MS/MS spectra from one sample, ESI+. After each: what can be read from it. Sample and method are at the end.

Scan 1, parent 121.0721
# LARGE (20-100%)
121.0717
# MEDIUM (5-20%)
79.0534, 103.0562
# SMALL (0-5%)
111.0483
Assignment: Ion formula probably C2H9N4O2+. RT = 0.3 min

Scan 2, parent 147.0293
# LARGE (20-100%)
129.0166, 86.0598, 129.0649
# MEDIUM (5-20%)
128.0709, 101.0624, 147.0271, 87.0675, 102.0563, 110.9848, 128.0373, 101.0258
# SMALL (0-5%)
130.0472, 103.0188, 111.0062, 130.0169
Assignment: Ion formula probably C5H7O5+. A better scan would help confirm this. RT = 0.4 min

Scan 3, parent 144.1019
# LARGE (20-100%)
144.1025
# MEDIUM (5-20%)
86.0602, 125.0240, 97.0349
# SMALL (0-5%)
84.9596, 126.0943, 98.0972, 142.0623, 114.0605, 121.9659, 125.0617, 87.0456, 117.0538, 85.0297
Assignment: The ion is C7H14NO2+. RT = 0.4 min

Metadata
Species: Mus musculus
Mass spectrometer: Bruker impact HD (Q-TOF)
This injection: material: urine; time: embryonic day 17.5
Title: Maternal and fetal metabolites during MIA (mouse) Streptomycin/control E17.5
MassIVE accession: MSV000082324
